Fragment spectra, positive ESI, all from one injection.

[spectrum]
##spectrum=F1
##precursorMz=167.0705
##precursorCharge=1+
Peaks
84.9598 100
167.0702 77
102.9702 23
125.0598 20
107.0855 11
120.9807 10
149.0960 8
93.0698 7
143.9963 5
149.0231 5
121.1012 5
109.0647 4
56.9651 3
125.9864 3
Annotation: Likely formula C9H10O3 ([M+H]+, ion C9H11O3+). Some main peaks are unassigned, so the spectrum may be mixed. Observed at 2.7 min.

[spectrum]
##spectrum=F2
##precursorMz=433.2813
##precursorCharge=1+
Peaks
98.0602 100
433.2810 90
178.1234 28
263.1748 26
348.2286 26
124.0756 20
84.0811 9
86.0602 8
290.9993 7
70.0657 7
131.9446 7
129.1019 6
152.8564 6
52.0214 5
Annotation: Tentatively O=C1CCCN1CCC(CC(CCN1CCCC1=O)N1CCCC1=O)N1CCCC1=O (C23H36N4O4, [M+H]+). Observed at 2.8 min.
Peak formulas, by exact mass: 433.2810: C23H37N4O4+ (precursor) | 348.2286: C19H30N3O3+ (loss of C4H7NO) | 263.1748: C15H23N2O2+ | 178.1234: C11H16NO+ | 129.1019: C6H13N2O+ | 124.0756: C7H10NO+ | 98.0602: C5H8NO+ | 86.0602: C4H8NO+ | 84.0811: C5H10N+ | 70.0657: C4H8N+
Ranked candidates for C23H36N4O4 [M+H]+: O=C1CCCN1CCC(CC(CCN1CCCC1=O)N1CCCC1=O)N1CCCC1=O (0.69) | other (0.31)

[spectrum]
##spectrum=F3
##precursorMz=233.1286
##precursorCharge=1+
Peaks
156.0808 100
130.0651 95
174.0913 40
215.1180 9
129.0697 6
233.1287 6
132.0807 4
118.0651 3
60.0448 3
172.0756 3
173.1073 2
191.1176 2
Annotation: Tentatively N-acetyl-l-tryptophanol, CC(=O)NC(CO)Cc1c[nH]c2ccccc12 (C13H16N2O2, [M+H]+). Likely class: Indoles and derivatives. Observed at 2.8 min.
Peak formulas, by exact mass: 233.1287: C13H17N2O2+ (precursor) | 215.1180: C13H15N2O+ (loss of H2O) | 174.0913: C11H12NO+ (loss of C2H5NO) | 156.0808: C11H10N+ (loss of C2H7NO2) | 132.0807: C9H10N+ | 130.0651: C9H8N+ | 129.0697: C10H9+
Ranked candidates for C13H16N2O2 [M+H]+: N-acetyl-l-tryptophanol, CC(=O)NC(CO)Cc1c[nH]c2ccccc12 (0.62) | other (0.38)

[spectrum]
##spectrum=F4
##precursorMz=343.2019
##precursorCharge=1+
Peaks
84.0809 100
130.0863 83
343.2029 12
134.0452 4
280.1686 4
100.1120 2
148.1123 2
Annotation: Likely formula C20H26N2O3 ([M+H]+, ion C20H27N2O3+). Observed at 2.8 min.
Peak formulas, by exact mass: 343.2029: C20H27N2O3+ (precursor) | 130.0863: C6H12NO2+ | 84.0809: C5H10N+

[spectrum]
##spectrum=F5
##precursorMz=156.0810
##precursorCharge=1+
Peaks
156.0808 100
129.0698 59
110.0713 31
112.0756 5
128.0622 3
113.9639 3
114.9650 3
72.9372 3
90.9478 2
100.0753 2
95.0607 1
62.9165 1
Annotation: Ion formula probably C11H10N+. Possibly formed in the source. Observed at 2.8 min.
Peak formulas, by exact mass: 156.0808: C11H10N+ (precursor) | 129.0698: C10H9+ (loss of HCN)

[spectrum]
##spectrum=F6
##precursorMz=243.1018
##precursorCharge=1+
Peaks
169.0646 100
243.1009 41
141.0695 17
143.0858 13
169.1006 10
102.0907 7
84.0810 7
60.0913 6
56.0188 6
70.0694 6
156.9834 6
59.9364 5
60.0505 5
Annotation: Ion formula probably C15H15O3+. Observed at 2.9 min.
Peak formulas, by exact mass: 243.1009: C15H15O3+ (precursor) | 169.1006: C13H13+ (loss of C2H2O3) | 169.0646: C12H9O+ (loss of C3H6O2) | 143.0858: C11H11+ | 141.0695: C11H9+
Ranked candidates: 5,6-Dihydroyangonin, COC1=CC(=O)OC(C=Cc2ccc(OC)cc2)C1 as [M+H-H2O]+ (0.08) | methyl 3-(6-methylnaphthalen-2-yl)-3-oxopropanoate, COC(=O)CC(=O)c1ccc2cc(C)ccc2c1 as [M+H]+ (0.06) | ethyl 1,2-dihydrobenzo[e][1]benzofuran-2-carboxylate, CCOC(=O)C1Cc2c(ccc3ccccc23)O1 as [M+H]+ (0.04) | other (0.82)

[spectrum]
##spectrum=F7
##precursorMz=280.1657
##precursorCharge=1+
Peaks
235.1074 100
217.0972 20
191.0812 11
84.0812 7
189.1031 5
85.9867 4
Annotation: Ion formula probably C14H22N3O3+. Observed at 2.9 min.
Peak formulas, by exact mass: 235.1074: C12H15N2O3+ (loss of C2H7N) | 217.0972: C12H13N2O2+ (loss of C2H9NO) | 191.0812: C10H11N2O2+ (loss of C4H11NO) | 189.1031: C11H13N2O+ (loss of C3H9NO2) | 85.9867: C2NO3+ | 84.0812: C5H10N+

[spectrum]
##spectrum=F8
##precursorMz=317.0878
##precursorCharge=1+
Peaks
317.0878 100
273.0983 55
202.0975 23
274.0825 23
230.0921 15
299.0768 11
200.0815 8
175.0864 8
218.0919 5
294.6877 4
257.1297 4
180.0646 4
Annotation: Likely formula C14H12N4O5 ([M+H]+, ion C14H13N4O5+). Observed at 2.9 min.
Peak formulas, by exact mass: 317.0878: C14H13N4O5+ (precursor) | 299.0768: C14H11N4O4+ (loss of H2O) | 274.0825: C13H12N3O4+ (loss of HNCO) | 273.0983: C13H13N4O3+ (loss of CO2) | 230.0921: C12H12N3O2+ (loss of C2HNO3) | 218.0919: C11H12N3O2+ (loss of C3HNO3) | 202.0975: C11H12N3O+ | 200.0815: C11H10N3O+ | 180.0646: C9H10NO3+ | 175.0864: C10H11N2O+
Ranked candidates for C14H12N4O5 [M+H]+: Cn1c(=O)n(C)c2cc(-n3cc(C(=O)O)c(=O)[nH]c3=O)ccc21 (0.10) | other (0.90)

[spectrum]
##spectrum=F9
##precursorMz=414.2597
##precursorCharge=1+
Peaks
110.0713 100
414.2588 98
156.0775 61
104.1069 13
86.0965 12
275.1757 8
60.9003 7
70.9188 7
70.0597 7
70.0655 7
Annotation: Ion formula probably C20H36N3O6+. This ion alone may not settle the call. Observed at 2.9 min.
Peak formulas, by exact mass: 414.2588: C20H36N3O6+ (precursor) | 156.0775: C6H10N3O2+ | 110.0713: C5H8N3+ | 104.1069: C5H14NO+ | 86.0965: C5H12N+ | 70.0655: C4H8N+

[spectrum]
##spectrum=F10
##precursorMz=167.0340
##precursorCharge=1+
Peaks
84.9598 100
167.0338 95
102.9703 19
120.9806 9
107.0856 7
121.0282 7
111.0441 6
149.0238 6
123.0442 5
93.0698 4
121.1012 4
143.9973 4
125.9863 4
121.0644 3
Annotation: Reads as calcium adduct ion (CaC3H10N3ONa+). Observed at 3.0 min.

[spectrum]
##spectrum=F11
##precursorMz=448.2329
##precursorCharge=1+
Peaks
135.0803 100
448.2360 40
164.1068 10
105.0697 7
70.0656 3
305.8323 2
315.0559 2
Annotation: Tentative formulas, best first: C24H34NO7+ 0.85. Assuming C24H34NO7+: fragment formulas: 164.1068 C10H14NO+, 135.0803 C9H11O+, 105.0697 C8H9+. Observed at 3.0 min.

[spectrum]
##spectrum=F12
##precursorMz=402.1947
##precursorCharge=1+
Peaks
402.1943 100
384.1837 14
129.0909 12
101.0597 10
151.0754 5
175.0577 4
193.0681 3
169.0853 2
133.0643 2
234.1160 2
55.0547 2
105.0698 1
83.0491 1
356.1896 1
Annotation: Likely formula C19H31NO6S ([M+H]+, ion C19H32NO6S+). Observed at 3.0 min.
Peak formulas, by exact mass: 402.1943: C19H32NO6S+ (precursor) | 384.1837: C19H30NO5S+ (loss of H2O) | 356.1896: C18H30NO4S+ (loss of CH2O2) | 234.1160: C10H20NO3S+ | 193.0681: C11H13OS+ | 175.0577: C11H11S+ | 169.0853: C9H13O3+ | 151.0754: C9H11O2+ | 133.0643: C9H9O+ | 129.0909: C7H13O2+ | 105.0698: C8H9+ | 101.0597: C5H9O2+ | 83.0491: C5H7O+ | 55.0547: C4H7+

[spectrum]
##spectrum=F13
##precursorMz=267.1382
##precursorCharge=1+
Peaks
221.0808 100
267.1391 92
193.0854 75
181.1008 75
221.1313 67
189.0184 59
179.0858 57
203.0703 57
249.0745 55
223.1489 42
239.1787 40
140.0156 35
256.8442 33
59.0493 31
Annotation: The ion is C18H19O2+. This scan alone may not settle the call. Observed at 3.0 min.

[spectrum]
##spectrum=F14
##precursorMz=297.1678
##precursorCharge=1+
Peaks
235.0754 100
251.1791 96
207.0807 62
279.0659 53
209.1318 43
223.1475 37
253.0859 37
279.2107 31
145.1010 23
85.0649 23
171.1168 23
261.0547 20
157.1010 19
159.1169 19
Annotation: By mass alone: 171.1168 C13H15+, 159.1169 C12H15+, 157.1010 C12H13+, 145.1010 C11H13+, 85.0649 C5H9O+. Observed at 3.0 min.

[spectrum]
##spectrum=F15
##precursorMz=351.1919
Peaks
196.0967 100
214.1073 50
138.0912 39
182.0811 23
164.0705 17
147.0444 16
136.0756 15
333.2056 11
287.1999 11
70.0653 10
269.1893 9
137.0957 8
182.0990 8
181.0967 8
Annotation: Ion formula probably C18H27N2O5+. This scan alone may not settle the call. Observed at 3.1 min.
Peak formulas, by exact mass: 214.1073: C10H16NO4+ | 196.0967: C10H14NO3+ | 182.0811: C9H12NO3+ | 181.0967: C9H13N2O2+ | 164.0705: C9H10NO2+ | 147.0444: C9H7O2+ | 138.0912: C8H12NO+ | 137.0957: C9H13O+ | 136.0756: C8H10NO+ | 70.0653: C4H8N+
Ranked candidates for C18H26N2O5 [M+H]+: CC(C)CC(NC(C)C(=O)NC(Cc1ccccc1)C(=O)O)C(=O)O (0.09) | CC(C)CC(NC(C)C(=O)O)C(=O)NC(Cc1ccccc1)C(=O)O (0.03) | other (0.88)

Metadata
Source given for the study: environmental samples
Acquired on: Q Exactive
Study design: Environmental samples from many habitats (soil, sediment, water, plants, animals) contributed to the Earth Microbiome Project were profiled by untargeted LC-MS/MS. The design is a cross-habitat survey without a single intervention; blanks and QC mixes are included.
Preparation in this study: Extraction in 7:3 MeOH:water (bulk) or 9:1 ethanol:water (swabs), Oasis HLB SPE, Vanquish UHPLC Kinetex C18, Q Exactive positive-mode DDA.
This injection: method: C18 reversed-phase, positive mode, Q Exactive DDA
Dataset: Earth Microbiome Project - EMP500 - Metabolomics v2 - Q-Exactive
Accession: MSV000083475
